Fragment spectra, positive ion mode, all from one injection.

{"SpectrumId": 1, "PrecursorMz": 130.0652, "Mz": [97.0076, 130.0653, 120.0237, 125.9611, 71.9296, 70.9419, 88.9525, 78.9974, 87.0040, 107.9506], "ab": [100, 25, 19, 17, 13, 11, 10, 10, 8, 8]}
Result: Best ion formula, uncertain: C9H8N+. Much of the strong signal is not assigned to this ion. Observed at 110 s.

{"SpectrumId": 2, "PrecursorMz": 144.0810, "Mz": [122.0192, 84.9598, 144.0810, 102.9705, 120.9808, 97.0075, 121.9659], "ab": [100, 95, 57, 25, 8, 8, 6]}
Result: Best ion formula, uncertain: C10H10N+. May be an in-source fragment. Much of the strong signal is not assigned to this ion. Observed at 120 s.

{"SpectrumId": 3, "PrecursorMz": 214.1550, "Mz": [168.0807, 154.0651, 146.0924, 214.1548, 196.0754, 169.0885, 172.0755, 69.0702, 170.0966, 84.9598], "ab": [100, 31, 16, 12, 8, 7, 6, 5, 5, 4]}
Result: The ion is C10H20N3O2+. This scan alone may not settle the call. Much of the strong signal is not assigned to this ion. Observed at 122 s.

{"SpectrumId": 4, "Charge": "1+", "PrecursorMz": 319.1516, "Mz": [277.1297, 319.1517, 302.1247, 259.1186, 233.1407, 169.0698], "ab": [100, 55, 45, 18, 7, 4], "annotation": ["C13H17N4O3+", "C14H19N6O3+ precursor", "C14H16N5O3+", "C13H15N4O2+", "", ""]}
Result: Best ion formula, uncertain: C14H19N6O3+. Observed at 123 s.

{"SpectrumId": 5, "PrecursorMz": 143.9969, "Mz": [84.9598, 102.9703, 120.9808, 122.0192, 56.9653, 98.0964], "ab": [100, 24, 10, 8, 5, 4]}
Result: Likely inorganic or metal-containing ion. Observed at 125 s.

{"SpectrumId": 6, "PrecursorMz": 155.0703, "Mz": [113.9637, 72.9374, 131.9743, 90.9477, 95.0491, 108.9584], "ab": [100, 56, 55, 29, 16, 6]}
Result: The ion is C8H11O3+. Much of the strong signal is not assigned to this ion. Observed at 126 s.

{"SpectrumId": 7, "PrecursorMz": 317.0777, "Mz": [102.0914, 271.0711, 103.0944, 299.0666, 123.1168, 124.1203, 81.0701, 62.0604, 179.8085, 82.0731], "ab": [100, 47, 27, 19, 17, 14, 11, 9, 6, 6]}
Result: Precursor loses H2O to 299.0666, CH2O2 to 271.0711. Candidate ion formulas, none certain: C15H13N2O6+, score 0.73. If right, neutral C15H12N2O6, [M+H]+. Under C15H13N2O6+: peaks explained: 299.0666 C15H11N2O5+, 271.0711 C14H11N2O4+. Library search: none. Observed at 129 s.

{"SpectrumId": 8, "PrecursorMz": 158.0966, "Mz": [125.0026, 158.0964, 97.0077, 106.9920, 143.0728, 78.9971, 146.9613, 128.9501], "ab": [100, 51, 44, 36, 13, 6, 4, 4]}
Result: The ion is C11H12N+. This scan alone may not settle the call. Much of the strong signal is not assigned to this ion. Observed at 129 s.

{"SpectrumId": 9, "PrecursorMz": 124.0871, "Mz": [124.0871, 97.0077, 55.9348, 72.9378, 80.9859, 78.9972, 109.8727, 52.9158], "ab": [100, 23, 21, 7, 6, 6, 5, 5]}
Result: Best ion formula, uncertain: C6H10N3+. This scan alone may not settle the call. Observed at 132 s.

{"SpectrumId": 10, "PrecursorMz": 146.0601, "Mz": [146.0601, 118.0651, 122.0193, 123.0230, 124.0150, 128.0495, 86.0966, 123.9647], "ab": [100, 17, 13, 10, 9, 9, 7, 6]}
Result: The ion is C9H8NO+. This scan alone may not settle the call. Observed at 137 s.

{"SpectrumId": 11, "Charge": "1+", "PrecursorMz": 259.0829, "Mz": [259.0827, 188.0823, 232.0713, 196.8591, 143.9862, 184.9791, 81.0451, 222.1657, 88.0614], "ab": [100, 11, 10, 2, 2, 2, 2, 2, 2], "annotation": ["C12H11N4O3+ precursor", "C10H10N3O+", "C11H10N3O3+", "", "", "", "C4H5N2+", "", ""]}
Result: C12H11N4O3+; most likely C12H10N4O3 as [M+H]+. No structure assigned. This scan alone may not settle the call. Observed at 143 s.
Structure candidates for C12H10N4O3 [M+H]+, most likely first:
- 8-methoxy-7-methyl-1H-benzo[g]pteridine-2,4-dione, COc1cc2nc3[nH]c(=O)[nH]c(=O)c3nc2cc1C (9%)
- 11-hydroxylumichrome, Cc1cc2nc3[nH]c(=O)[nH]c(=O)c3nc2cc1CO (6%)
- not listed (85%)

{"SpectrumId": 12, "PrecursorMz": 334.2129, "Mz": [164.1070, 86.0601, 334.2128, 249.1601, 152.0702, 123.0432], "ab": [100, 98, 62, 41, 5, 4], "annotation": ["C10H14NO+", "C4H8NO+", "C18H28N3O3+ precursor", "C14H21N2O2+", "C8H10NO2+", "C7H7O2+"]}
Result: C18H28N3O3+; most likely C18H27N3O3 as [M+H]+. No structure assigned. Observed at 147 s.

{"SpectrumId": 13, "Charge": "1+", "PrecursorMz": 346.2128, "Mz": [176.1071, 152.1070, 124.0757, 261.1598, 150.0913, 178.1227, 126.0914, 138.0909, 84.0445, 346.2146], "ab": [100, 82, 44, 42, 39, 36, 35, 12, 8, 8], "annotation": ["C11H14NO+", "C9H14NO+", "C7H10NO+", "C15H21N2O2+", "C9H12NO+", "C11H16NO+", "C7H12NO+", "C8H12NO+", "C4H6NO+", "C19H28N3O3+ precursor"]}
Result: Best ion formula, uncertain: C19H28N3O3+. Observed at 147 s.

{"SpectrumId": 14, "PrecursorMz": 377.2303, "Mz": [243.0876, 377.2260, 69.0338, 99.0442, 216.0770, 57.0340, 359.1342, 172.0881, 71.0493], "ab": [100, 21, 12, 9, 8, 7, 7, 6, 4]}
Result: Small ions: 99.0442 C5H7O2+, 69.0338 C4H5O+. No formula scored well. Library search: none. Observed at 148 s.

{"SpectrumId": 15, "Charge": "1+", "PrecursorMz": 322.2128, "Mz": [322.2126, 237.1599, 98.0601, 152.1071], "ab": [100, 63, 52, 41], "annotation": ["C17H28N3O3+ precursor", "C13H21N2O2+", "C5H8NO+", "C9H14NO+"]}
Result: C17H28N3O3+; most likely C17H27N3O3 as [M+H]+. No structure assigned. Observed at 151 s.

{"SpectrumId": 16, "PrecursorMz": 320.2434, "Mz": [86.0965, 320.2427, 146.1174, 257.1161, 59.0495, 303.1220], "ab": [100, 49, 41, 20, 19, 17], "annotation": ["C5H12N+", "C16H34NO5+ precursor", "C7H16NO2+", "", "C3H7O+", ""]}
Result: Best ion formula, uncertain: C16H34NO5+. This ion alone may not settle the call. Observed at 152 s.

{"SpectrumId": 17, "PrecursorMz": 323.1611, "Mz": [124.0757, 238.1640, 152.1072, 153.1109, 305.1273, 98.0603, 259.1231, 99.0635, 229.1207], "ab": [100, 11, 8, 8, 6, 5, 5, 5, 4], "annotation": ["C7H10NO+", "", "C9H14NO+", "", "", "C5H8NO+", "", "", ""]}
Result: Best ion formula, uncertain: C16H23N2O5+. This scan alone may not settle the call. Observed at 153 s.

{"SpectrumId": 18, "Charge": "1+", "PrecursorMz": 249.1600, "Mz": [164.1071, 86.0601, 98.0600, 249.1604, 136.1120], "ab": [100, 15, 10, 7, 5], "annotation": ["C10H14NO+", "C4H8NO+", "C5H8NO+", "C14H21N2O2+ precursor", "C9H14N+"]}
Result: C14H21N2O2+; most likely C14H20N2O2 as [M+H]+. No structure assigned. Observed at 159 s.

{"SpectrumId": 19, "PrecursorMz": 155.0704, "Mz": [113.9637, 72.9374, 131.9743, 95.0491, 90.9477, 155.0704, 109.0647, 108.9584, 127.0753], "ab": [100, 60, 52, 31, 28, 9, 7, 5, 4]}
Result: The ion is C8H11O3+. May be an in-source fragment. Much of the strong signal is not assigned to this ion. Observed at 164 s.

{"SpectrumId": 20, "PrecursorMz": 279.1710, "Mz": [120.0807, 86.0964, 149.0230, 123.1167, 81.0701, 279.1688, 95.0856], "ab": [100, 27, 8, 5, 5, 4, 4], "annotation": ["C8H10N+", "C5H12N+", "C8H5O3+", "C9H15+", "C6H9+", "C15H23N2O3+ precursor", "C7H11+"]}
Result: Tentatively H-Phe-Leu-OH, CC(C)CC(NC(=O)C(N)Cc1ccccc1)C(=O)O or a related isomer (C15H22N2O3, [M+H]+). Observed at 164 s.

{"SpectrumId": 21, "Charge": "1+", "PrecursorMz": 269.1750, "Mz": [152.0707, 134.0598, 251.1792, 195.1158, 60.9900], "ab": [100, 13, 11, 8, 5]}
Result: The ion is C15H25O4+. This scan alone may not settle the call. Much of the strong signal is not assigned to this ion. Observed at 165 s.

{"SpectrumId": 22, "Charge": "1+", "PrecursorMz": 288.1808, "Mz": [58.0656, 118.0861, 288.1797, 113.0596, 55.0184, 90.9767, 164.9349, 137.9933], "ab": [100, 57, 49, 47, 22, 8, 6, 6], "annotation": ["C3H8N+", "C5H12NO2+", "C14H26NO5+ precursor", "C6H9O2+", "C3H3O+", "", "", ""]}
Result: Best ion formula, uncertain: C14H26NO5+. Observed at 168 s.

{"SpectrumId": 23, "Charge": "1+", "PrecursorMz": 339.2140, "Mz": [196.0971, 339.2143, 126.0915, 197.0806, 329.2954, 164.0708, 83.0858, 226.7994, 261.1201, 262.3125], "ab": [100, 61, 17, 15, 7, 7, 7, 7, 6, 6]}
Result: Small ions: 126.0915 C7H12NO+, 83.0858 C6H11+. No formula scored well. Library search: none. Observed at 168 s.

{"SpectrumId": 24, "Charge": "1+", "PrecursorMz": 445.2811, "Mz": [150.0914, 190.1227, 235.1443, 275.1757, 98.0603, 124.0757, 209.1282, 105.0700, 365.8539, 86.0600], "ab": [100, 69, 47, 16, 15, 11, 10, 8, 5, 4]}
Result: Candidate ion formulas, none certain: C24H37N4O4+, score 0.64. If right, neutral C24H36N4O4, [M+H]+. Under C24H37N4O4+: assigned ions: 275.1757 C16H23N2O2+, 235.1443 C13H19N2O2+, 209.1282 C11H17N2O2+, 190.1227 C12H16NO+, 150.0914 C9H12NO+, 124.0757 C7H10NO+, 105.0700 C8H9+, 98.0603 C5H8NO+, 86.0600 C4H8NO+. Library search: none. Observed at 168 s.

{"SpectrumId": 25, "Charge": "1+", "PrecursorMz": 235.1078, "Mz": [235.1076, 217.0971, 191.0813, 189.1021, 147.0916, 173.0708, 161.1071], "ab": [100, 76, 58, 14, 12, 4, 4], "annotation": ["C12H15N2O3+ precursor", "C12H13N2O2+", "C10H11N2O2+", "C11H13N2O+", "C9H11N2+", "C10H9N2O+", "C10H13N2+"]}
Result: Tentatively 4-(2-hydroxyethyl)-6,7-dimethyl-1H-quinoxaline-2,3-dione, Cc1cc2[nH]c(=O)c(=O)n(CCO)c2cc1C (C12H14N2O3, [M+H]+). Observed at 175 s.
Structure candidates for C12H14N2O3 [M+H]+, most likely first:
- 4-(2-hydroxyethyl)-6,7-dimethyl-1H-quinoxaline-2,3-dione, Cc1cc2[nH]c(=O)c(=O)n(CCO)c2cc1C (56%)
- not listed (44%)

{"SpectrumId": 26, "PrecursorMz": 249.2215, "Mz": [164.1069, 135.1167, 249.2213, 95.0855, 149.1324, 121.1011, 81.0700, 86.0601, 67.0546, 109.1012], "ab": [100, 46, 34, 24, 23, 21, 18, 16, 16, 16], "annotation": ["", "C10H15+", "C17H29O+ precursor", "C7H11+", "C11H17+", "", "C6H9+", "", "C5H7+", "C8H13+"]}
Result: The ion is C17H29O+. Observed at 178 s.

{"SpectrumId": 27, "PrecursorMz": 313.1070, "Mz": [149.0597, 165.0543, 267.1377, 295.0956, 295.1246, 285.1501], "ab": [100, 12, 10, 7, 5, 4], "annotation": ["C9H9O2+", "C9H9O3+", "", "C18H15O4+", "", ""]}
Result: C18H17O5+; most likely C18H16O5 as [M+H]+. No structure assigned. Observed at 182 s.

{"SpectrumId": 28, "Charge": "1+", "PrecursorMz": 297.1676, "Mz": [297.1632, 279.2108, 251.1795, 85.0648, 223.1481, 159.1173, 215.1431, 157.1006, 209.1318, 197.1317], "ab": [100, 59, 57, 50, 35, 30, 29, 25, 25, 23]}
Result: Small ions: 85.0648 C5H9O+. No formula scored well. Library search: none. Observed at 182 s.

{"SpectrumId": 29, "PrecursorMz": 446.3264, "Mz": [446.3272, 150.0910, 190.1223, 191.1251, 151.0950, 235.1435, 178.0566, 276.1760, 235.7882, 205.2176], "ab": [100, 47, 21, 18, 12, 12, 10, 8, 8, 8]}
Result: Best ion formula, uncertain: C27H44NO4+. This ion alone may not settle the call. Observed at 183 s.

{"SpectrumId": 30, "Charge": "1+", "PrecursorMz": 316.2129, "Mz": [86.0965, 146.1174, 316.2113, 113.0597, 270.1931, 55.0183, 252.1833], "ab": [100, 43, 35, 16, 11, 9, 4], "annotation": ["C5H12N+", "C7H16NO2+", "C16H30NO5+ precursor", "C6H9O2+", "", "C3H3O+", ""]}
Result: C16H30NO5+; most likely C16H29NO5 as [M+H]+. No structure assigned. This scan alone may not settle the call. Observed at 183 s.
Structure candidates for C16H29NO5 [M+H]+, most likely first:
- CC(C)CC(NC(=O)CCCCCCCCC(=O)O)C(=O)O (in silico) (8%)
- CCC(C)C(NC(=O)CCCCCCCCC(=O)O)C(=O)O (in silico) (4%)
- not listed (88%)

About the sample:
Source given for the study: environmental samples
Instrument: Q Exactive
Study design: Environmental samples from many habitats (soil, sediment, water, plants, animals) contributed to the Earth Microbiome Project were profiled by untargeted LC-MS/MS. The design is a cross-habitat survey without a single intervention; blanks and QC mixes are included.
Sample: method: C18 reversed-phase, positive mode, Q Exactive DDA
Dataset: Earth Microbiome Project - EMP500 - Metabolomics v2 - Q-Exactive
